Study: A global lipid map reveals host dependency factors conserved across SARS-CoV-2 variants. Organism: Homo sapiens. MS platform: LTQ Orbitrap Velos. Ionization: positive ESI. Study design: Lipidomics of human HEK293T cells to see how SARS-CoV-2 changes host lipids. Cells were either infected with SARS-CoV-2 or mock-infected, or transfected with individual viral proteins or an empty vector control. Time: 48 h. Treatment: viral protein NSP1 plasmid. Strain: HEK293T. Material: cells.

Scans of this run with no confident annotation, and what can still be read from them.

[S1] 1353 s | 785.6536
moz = 184.0728, intensity = 100, assignment = C5H15NO4P+
moz = 644.6293, intensity = 76
moz = 742.5892, intensity = 17
moz = 767.6795, intensity = 15
moz = 643.7427, intensity = 9
moz = 741.5671, intensity = 6
moz = 725.6783, intensity = 5
moz = 726.6759, intensity = 4
moz = 645.2887, intensity = 2
moz = 630.6005, intensity = 1
moz = 185.1191, intensity = 1
moz = 724.9420, intensity = 1
moz = 502.3493, intensity = 1
Annotation: Ion formula probably C45H90N2O6P+.

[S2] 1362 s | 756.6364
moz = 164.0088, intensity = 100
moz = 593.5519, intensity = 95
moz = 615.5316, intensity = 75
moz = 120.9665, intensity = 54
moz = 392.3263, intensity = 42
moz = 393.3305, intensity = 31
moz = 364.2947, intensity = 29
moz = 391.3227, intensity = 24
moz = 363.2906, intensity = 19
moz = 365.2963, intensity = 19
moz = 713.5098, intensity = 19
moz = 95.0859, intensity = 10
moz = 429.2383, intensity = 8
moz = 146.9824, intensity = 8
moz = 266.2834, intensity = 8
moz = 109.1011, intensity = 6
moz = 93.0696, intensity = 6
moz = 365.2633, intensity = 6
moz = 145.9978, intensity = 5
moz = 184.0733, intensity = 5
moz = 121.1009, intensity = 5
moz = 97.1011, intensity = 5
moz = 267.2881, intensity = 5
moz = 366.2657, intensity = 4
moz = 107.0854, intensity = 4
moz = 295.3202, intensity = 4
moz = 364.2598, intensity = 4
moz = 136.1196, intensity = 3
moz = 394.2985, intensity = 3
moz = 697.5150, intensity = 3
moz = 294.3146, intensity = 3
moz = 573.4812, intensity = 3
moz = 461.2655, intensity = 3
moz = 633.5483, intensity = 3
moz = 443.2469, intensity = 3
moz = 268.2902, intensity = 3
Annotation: Small ions: 109.1011 C8H13+, 95.0859 C7H11+, 93.0696 C7H9+. No formula scored well. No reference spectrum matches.

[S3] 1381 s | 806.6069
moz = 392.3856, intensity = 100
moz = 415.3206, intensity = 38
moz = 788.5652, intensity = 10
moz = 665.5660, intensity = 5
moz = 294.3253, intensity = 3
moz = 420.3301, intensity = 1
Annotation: Ion formula probably C47H85NO7P+.

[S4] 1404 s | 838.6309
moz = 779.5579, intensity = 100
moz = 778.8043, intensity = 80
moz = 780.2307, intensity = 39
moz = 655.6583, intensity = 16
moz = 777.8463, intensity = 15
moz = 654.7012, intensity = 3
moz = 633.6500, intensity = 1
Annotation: Ion formula probably C46H90NNaO8P+. Much of the strong signal is not assigned to this ion.

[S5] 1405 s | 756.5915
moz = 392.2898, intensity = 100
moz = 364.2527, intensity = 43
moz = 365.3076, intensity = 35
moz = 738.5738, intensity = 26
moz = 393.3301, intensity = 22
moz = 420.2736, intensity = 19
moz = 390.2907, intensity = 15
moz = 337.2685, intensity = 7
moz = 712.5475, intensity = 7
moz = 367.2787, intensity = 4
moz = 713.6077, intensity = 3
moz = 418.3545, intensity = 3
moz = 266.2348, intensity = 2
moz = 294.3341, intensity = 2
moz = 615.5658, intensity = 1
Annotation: Ion formula C43H83NO7P+; adduct and structure open. A better scan would help confirm this.

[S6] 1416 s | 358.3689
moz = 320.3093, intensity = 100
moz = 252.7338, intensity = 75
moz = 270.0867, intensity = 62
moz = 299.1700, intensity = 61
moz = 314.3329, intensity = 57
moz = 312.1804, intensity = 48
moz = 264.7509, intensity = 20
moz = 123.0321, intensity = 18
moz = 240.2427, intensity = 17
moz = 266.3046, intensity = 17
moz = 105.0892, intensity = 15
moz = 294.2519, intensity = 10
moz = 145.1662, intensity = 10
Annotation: Ion formula probably C22H48NO2+.

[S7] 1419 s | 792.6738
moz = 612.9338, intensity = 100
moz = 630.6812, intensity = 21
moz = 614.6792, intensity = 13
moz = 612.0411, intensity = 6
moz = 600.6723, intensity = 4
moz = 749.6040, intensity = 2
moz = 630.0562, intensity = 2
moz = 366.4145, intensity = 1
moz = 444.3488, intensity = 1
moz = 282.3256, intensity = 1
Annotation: Ion formula C48H90NO7+; adduct and structure open. A better scan would help confirm this. Much of the strong signal is not assigned to this ion.

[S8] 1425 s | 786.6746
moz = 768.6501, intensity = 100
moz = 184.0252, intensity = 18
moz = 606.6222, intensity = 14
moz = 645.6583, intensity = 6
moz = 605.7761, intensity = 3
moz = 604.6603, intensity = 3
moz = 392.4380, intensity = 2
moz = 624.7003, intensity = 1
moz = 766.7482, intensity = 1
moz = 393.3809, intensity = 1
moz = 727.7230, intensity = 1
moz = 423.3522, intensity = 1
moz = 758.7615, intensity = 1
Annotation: A weak lead: HexCer 40:1;O2, C46H89NO8, [M+H]+. The selected precursor is its M+2 isotope peak.

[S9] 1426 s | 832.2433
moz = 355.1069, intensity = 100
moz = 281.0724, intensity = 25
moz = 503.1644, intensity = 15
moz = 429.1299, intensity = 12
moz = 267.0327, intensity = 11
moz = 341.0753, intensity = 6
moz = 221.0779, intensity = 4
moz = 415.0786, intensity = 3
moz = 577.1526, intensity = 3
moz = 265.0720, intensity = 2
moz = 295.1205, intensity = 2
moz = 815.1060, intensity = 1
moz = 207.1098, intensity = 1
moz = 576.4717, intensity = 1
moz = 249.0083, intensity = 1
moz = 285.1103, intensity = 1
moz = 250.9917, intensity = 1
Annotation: Reads as siloxane background ion. A better scan would help confirm this.

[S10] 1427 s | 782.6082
moz = 392.3307, intensity = 100, assignment = C21H47NO3P+
moz = 391.4066, intensity = 46
moz = 723.5101, intensity = 21
moz = 764.6346, intensity = 18
moz = 420.3643, intensity = 17, assignment = C30H46N+
moz = 392.9472, intensity = 5
moz = 363.2876, intensity = 5
moz = 599.5790, intensity = 4
moz = 294.3431, intensity = 4
moz = 739.6403, intensity = 2
moz = 641.7263, intensity = 2
moz = 738.5801, intensity = 2
Annotation: Ion formula probably C45H85NO7P+. Likely class: Glycerophospholipids.

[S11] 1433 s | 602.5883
moz = 262.2300, intensity = 100, assignment = C18H30O+•
moz = 584.5522, intensity = 84, assignment = C40H72O2+•
moz = 572.5555, intensity = 15, assignment = C39H72O2+•
moz = 280.2467, intensity = 8
moz = 340.3725, intensity = 6
moz = 250.2272, intensity = 3
moz = 264.2519, intensity = 2
Annotation: A weak lead: Cer 40:2;O2, C40H77NO3, [M+H-H2O]+. A better scan would help confirm this.

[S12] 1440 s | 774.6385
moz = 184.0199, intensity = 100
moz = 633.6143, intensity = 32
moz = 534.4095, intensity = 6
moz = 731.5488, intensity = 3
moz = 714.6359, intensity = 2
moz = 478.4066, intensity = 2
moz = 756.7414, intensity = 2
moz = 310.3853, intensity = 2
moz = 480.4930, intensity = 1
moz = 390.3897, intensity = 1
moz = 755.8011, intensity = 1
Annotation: Ion formula probably C44H89NO7P+. Much of the strong signal is not assigned to this ion.

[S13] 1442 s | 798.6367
moz = 739.5638, intensity = 100, assignment = C41H81NaO7P+ (loss of C3H9N)
moz = 593.5889, intensity = 35, assignment = C39H77O3+
moz = 798.6411, intensity = 27, assignment = precursor
moz = 146.9823, intensity = 25, assignment = C2H5NaO4P+
moz = 615.5705, intensity = 11
moz = 184.0741, intensity = 2
Annotation: Likely the lipid PC O-36:0 (C44H90NO7P, [M+Na]+).

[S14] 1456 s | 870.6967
moz = 184.0071, intensity = 100
moz = 811.6251, intensity = 12, assignment = C47H88O8P+ (loss of C3H9N)
moz = 870.6848, intensity = 11
moz = 810.6373, intensity = 6, assignment = C47H89NO7P+ (loss of C3H8O)
moz = 802.7232, intensity = 5
moz = 606.4167, intensity = 4
moz = 809.6908, intensity = 3
moz = 812.7866, intensity = 1
moz = 588.5637, intensity = 1
moz = 504.4197, intensity = 1
Annotation: Ion formula probably C50H97NO8P+.

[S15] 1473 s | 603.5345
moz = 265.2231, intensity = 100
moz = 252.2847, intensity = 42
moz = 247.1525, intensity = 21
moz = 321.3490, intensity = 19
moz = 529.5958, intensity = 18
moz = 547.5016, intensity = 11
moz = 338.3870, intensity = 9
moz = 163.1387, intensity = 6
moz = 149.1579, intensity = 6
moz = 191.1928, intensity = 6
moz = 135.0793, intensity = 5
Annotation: Ion formula probably C37H72NaO4+. This ion alone may not settle the call.

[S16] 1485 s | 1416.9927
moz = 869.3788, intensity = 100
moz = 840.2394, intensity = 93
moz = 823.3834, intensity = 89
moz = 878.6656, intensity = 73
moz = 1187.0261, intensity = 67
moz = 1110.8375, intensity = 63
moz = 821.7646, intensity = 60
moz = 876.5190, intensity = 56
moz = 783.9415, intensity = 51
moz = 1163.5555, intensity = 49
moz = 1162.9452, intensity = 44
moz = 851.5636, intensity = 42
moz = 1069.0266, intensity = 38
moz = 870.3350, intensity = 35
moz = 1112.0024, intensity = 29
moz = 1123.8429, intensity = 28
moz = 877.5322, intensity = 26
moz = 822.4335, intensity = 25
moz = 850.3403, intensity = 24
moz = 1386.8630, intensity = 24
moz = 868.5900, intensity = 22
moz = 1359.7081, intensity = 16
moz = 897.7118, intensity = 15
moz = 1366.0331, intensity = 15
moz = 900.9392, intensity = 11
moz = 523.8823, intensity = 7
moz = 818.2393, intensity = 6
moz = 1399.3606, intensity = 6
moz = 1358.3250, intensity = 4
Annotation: Ion formula probably C77H144NO17P2+. Much of the strong signal is not assigned to this ion.
